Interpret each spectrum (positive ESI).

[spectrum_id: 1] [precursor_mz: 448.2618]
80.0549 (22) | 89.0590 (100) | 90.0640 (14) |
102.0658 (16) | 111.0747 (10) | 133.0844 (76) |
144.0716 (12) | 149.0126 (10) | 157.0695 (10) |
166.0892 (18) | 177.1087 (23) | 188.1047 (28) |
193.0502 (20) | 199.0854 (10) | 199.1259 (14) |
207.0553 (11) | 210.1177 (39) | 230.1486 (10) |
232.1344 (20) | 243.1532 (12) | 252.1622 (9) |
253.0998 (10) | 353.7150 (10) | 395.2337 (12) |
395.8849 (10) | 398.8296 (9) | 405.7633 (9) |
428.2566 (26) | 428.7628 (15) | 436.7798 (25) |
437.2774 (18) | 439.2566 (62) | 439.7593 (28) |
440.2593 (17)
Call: Precursor loses HF to 428.2566. Fragments with one fitting formula: 89.0590 C4H9O2+. Often a marker: 89.0590 (polyethylene glycol unit); isomers are possible. No confident formula. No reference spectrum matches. tR 197 s.

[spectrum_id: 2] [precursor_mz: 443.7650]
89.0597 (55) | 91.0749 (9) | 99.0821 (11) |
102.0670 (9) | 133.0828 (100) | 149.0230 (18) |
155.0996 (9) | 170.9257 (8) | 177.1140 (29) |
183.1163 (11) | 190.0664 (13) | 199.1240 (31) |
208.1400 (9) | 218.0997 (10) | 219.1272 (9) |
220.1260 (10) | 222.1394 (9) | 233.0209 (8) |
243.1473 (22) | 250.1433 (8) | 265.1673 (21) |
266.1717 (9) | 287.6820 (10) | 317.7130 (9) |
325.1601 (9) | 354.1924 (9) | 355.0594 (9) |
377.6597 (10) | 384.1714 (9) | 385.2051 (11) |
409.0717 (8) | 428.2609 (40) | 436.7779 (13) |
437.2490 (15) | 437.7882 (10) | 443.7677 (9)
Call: Fragments with one fitting formula: 91.0749 C4H11O2+, 89.0597 C4H9O2+. Often a marker: 89.0597 (polyethylene glycol unit); isomers are possible. No confident formula. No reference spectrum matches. tR 198 s.

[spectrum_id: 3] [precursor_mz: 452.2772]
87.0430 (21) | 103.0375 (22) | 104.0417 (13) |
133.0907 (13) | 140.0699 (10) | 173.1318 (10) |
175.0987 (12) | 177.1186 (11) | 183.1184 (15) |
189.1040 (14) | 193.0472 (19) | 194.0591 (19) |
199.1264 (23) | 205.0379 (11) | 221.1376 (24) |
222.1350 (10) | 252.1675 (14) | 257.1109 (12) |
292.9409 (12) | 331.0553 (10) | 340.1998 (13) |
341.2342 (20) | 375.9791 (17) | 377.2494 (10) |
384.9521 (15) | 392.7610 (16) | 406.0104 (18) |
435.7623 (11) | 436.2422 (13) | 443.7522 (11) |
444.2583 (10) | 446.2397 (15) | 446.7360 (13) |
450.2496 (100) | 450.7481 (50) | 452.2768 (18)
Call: Fragments with one fitting formula: 173.1318 C13H17+, 87.0430 C4H7O2+. No confident formula. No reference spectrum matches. tR 198 s.

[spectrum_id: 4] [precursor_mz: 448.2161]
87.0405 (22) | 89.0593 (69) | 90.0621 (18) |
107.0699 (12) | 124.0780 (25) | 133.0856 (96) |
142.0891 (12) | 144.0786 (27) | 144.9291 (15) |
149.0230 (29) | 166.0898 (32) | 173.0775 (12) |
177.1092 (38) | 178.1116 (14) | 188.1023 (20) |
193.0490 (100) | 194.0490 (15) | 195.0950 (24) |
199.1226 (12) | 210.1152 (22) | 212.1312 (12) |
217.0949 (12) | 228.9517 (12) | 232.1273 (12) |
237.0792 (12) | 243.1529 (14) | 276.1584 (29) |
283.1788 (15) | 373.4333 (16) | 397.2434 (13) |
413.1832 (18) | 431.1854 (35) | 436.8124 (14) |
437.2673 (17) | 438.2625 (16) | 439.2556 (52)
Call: Tentative composition C20H34NO10+. tR 198 s.

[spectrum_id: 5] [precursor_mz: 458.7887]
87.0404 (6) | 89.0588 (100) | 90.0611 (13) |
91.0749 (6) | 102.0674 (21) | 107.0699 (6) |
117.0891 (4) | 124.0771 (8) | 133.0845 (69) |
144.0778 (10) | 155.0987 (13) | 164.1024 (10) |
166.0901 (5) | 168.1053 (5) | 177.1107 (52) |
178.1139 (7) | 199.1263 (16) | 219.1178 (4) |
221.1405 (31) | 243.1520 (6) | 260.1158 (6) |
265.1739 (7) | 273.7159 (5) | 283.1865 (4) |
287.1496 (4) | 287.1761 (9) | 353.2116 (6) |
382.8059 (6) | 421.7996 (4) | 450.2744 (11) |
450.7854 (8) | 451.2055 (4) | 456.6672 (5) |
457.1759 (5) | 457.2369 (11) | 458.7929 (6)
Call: Fragments with one fitting formula: 107.0699 C4H11O3+, 91.0749 C4H11O2+, 89.0588 C4H9O2+. Often a marker: 89.0588 (polyethylene glycol unit); isomers are possible. No confident formula. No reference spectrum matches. tR 199 s.

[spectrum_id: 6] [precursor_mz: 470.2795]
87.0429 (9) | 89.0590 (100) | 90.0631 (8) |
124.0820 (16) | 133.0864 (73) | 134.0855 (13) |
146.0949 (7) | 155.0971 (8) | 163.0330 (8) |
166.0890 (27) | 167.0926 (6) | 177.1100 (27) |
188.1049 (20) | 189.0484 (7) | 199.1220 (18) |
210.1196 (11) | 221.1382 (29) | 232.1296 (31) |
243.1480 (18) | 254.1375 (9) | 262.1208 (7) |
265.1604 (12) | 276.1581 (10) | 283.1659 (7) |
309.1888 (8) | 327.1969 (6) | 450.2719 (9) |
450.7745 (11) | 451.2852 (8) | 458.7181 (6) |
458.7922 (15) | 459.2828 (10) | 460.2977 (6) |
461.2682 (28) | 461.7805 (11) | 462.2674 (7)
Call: Fragments with one fitting formula: 133.0864 C6H13O3+, 89.0590 C4H9O2+, 87.0429 C4H7O2+. Often a marker: 133.0864 (polyethylene glycol unit), 89.0590 (polyethylene glycol unit); isomers are possible. No confident formula. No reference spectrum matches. tR 199 s.

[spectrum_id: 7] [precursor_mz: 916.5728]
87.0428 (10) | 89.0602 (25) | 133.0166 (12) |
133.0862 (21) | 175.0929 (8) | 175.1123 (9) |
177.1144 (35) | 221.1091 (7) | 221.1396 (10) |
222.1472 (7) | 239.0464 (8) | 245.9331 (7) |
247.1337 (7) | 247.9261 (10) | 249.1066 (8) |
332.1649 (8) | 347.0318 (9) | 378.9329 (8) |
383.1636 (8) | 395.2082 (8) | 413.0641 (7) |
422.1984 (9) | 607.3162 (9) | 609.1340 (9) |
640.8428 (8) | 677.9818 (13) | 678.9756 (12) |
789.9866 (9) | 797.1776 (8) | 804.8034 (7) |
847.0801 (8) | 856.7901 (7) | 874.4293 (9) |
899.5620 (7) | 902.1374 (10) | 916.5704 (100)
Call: Tentative composition C40H86NO21+. This scan alone may not settle the call. tR 200 s.

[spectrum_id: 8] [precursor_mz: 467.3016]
87.0421 (10) | 89.0588 (77) | 91.0632 (7) |
102.0650 (6) | 107.0700 (8) C4H11O3+ | 117.0925 (8) |
124.0819 (23) | 133.0850 (100) | 155.1006 (28) |
166.0905 (23) | 177.1106 (50) | 188.1054 (6) |
193.1272 (9) | 199.1262 (16) | 221.1370 (25) |
222.1385 (10) | 232.1304 (11) | 237.1472 (6) C14H21O3+ |
254.1489 (10) | 262.1195 (6) | 274.1602 (7) |
366.8717 (6) | 389.0687 (6) | 389.3466 (7) |
414.6973 (6) | 435.2205 (6) | 439.2376 (10) |
450.2791 (34) | 450.4076 (6) | 450.7784 (19) |
458.7940 (23) | 459.2774 (11) | 461.2622 (31) |
461.7651 (22) | 464.7080 (7) | 467.2956 (17) C26H43O7+ (precursor)
Call: Tentative composition C26H43O7+. This scan alone may not settle the call. tR 201 s.

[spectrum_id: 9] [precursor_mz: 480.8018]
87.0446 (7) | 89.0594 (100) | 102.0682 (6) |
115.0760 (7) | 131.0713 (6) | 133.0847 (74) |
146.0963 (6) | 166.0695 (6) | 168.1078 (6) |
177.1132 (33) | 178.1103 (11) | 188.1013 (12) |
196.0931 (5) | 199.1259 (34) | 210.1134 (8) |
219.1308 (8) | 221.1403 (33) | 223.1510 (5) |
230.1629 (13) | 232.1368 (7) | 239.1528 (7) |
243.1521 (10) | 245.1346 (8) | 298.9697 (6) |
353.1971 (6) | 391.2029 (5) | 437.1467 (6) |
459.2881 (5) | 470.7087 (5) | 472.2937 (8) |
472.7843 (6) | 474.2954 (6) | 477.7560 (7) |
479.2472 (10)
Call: Fragments with one fitting formula: 146.0963 C10H12N+, 115.0760 C6H11O2+, 89.0594 C4H9O2+, 87.0446 C4H7O2+. Often a marker: 89.0594 (polyethylene glycol unit); isomers are possible. No confident formula. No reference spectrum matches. tR 202 s.

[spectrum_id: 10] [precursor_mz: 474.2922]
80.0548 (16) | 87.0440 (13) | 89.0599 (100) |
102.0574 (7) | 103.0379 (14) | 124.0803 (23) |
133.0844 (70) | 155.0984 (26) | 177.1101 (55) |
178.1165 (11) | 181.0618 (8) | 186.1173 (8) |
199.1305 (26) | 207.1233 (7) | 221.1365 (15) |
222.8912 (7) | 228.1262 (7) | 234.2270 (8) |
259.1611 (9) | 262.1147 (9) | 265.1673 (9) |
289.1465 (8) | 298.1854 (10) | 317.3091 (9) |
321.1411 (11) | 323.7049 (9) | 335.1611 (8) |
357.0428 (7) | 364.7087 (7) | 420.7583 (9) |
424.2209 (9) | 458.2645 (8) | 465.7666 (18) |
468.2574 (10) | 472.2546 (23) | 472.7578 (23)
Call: Tentative composition C20H44NO11+. This scan alone may not settle the call. Some main peaks are unassigned, so the spectrum may be mixed. tR 202 s.

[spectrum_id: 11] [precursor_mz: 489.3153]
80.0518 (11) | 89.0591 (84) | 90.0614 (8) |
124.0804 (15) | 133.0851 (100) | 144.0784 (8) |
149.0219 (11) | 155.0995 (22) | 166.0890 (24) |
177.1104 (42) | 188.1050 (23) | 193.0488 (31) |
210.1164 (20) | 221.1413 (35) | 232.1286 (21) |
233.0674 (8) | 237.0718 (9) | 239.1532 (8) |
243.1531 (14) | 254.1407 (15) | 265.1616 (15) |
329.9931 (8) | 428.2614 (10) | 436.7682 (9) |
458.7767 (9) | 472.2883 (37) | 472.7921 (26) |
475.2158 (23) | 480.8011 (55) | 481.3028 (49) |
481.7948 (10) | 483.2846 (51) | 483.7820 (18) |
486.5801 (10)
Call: Precursor loses NH3 to 472.2883. Fragments with one fitting formula: 89.0591 C4H9O2+. Often a marker: 89.0591 (polyethylene glycol unit); isomers are possible. No confident formula. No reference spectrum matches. tR 202 s.

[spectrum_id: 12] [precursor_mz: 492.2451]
87.0454 (18) | 89.0585 (100) C4H9O2+ | 133.0850 (83) C6H13O3+ |
149.0289 (12) | 150.1420 (8) | 166.0851 (16) C9H12NO2+ |
177.1108 (47) C8H17O4+ | 193.0495 (90) C10H9O4+ | 194.0508 (8) |
199.1252 (51) | 221.0913 (7) | 221.1374 (44) C10H21O5+ |
229.1592 (7) C16H21O+ | 237.0741 (22) C12H13O5+ | 239.1626 (8) C14H23O3+ |
243.1470 (24) | 252.1655 (15) | 254.1466 (7) |
298.8681 (8) | 309.6974 (9) | 325.1075 (7) |
325.1366 (8) | 359.1792 (8) | 428.2639 (8) |
472.2771 (12) | 472.7855 (10) | 473.2673 (11) |
473.2959 (13) | 475.2164 (18) C22H35O11+ | 476.2243 (19) C22H36O11+• |
480.7500 (9) | 480.8061 (16) | 481.8011 (11) |
482.3002 (8) | 483.2314 (10) | 483.2786 (24)
Call: Tentative composition C22H38NO11+. This ion alone may not settle the call. tR 203 s.

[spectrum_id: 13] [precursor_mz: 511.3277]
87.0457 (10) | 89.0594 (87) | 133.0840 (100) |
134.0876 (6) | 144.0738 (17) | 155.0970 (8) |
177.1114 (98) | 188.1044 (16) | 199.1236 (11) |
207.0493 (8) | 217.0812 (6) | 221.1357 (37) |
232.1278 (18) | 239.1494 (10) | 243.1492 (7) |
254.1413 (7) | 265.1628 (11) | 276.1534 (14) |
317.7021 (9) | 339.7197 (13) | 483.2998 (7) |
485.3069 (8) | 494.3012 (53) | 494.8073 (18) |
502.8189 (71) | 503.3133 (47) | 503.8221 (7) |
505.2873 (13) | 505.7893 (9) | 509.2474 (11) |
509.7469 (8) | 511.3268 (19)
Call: Tentative composition C28H47O8+. This scan alone may not settle the call. Some main peaks are unassigned, so the spectrum may be mixed. tR 204 s.

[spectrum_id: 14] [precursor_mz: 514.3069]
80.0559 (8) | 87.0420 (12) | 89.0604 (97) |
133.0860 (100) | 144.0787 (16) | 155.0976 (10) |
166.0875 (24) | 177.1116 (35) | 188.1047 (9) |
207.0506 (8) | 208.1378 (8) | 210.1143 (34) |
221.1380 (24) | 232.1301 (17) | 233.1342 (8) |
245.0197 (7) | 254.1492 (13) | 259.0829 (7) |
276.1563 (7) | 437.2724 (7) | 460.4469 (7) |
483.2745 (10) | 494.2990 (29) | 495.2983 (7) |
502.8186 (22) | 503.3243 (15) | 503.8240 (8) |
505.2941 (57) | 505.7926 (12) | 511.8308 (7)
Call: Precursor loses HF to 494.2990. Fragments with one fitting formula: 133.0860 C6H13O3+, 89.0604 C4H9O2+. Often a marker: 133.0860 (polyethylene glycol unit), 89.0604 (polyethylene glycol unit); isomers are possible. No confident formula. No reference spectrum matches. tR 204 s.

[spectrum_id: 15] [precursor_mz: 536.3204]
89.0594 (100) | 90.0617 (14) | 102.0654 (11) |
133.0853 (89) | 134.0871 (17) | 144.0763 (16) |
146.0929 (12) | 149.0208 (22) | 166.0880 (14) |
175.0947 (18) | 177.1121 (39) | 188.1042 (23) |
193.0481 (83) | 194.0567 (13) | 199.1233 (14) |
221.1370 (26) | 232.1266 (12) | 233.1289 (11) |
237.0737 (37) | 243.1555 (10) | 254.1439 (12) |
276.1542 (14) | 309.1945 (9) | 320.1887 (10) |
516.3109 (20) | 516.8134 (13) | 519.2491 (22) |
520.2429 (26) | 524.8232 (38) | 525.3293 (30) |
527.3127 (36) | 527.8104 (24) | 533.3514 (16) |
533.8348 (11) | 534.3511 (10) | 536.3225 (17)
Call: Precursor loses HF to 516.3109. Fragments with one fitting formula: 102.0654 C3H8N3O+, 89.0594 C4H9O2+. Often a marker: 89.0594 (polyethylene glycol unit); isomers are possible. No confident formula. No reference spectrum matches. tR 207 s.

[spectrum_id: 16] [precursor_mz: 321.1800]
83.0856 (8) C6H11+ | 105.0976 (4) | 108.0807 (15) C7H10N+ |
121.0830 (3) | 126.0906 (33) C7H12NO+ | 127.0862 (3) |
129.0668 (3) | 136.0741 (36) | 137.0768 (3) |
148.0722 (5) | 150.0905 (45) C9H12NO+ | 160.0187 (3) |
166.0845 (3) | 168.0999 (63) | 169.1032 (9) |
178.0856 (52) C10H12NO2+ | 179.0844 (3) C14H11+ | 180.0777 (3) |
183.0832 (3) | 196.0956 (56) C10H14NO3+ | 197.0982 (8) |
215.1299 (5) | 233.1604 (6) | 261.0966 (6) |
261.1552 (10) | 275.1734 (23) C16H23N2O2+ | 276.1847 (6) |
285.1559 (3) | 293.1837 (29) C16H25N2O3+ | 294.1546 (3) |
299.0821 (3) | 302.8778 (4) | 303.1680 (74) C17H23N2O3+ |
304.1760 (15) C17H24N2O3+• | 306.2087 (4) | 321.1807 (100) C17H25N2O4+ (precursor)
Call: Ion C17H25N2O4+, likely [M+H]+ of C17H24N2O4; structure open. tR 207 s.

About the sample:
Species: Homo sapiens
Instrument: maXis
Study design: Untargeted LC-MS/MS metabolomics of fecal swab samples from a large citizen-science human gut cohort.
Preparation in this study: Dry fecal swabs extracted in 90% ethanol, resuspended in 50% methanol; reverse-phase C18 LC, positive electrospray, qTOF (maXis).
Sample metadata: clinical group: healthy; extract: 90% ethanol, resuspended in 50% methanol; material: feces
Title: AmericanGut3K dataset
Tags: Fecal
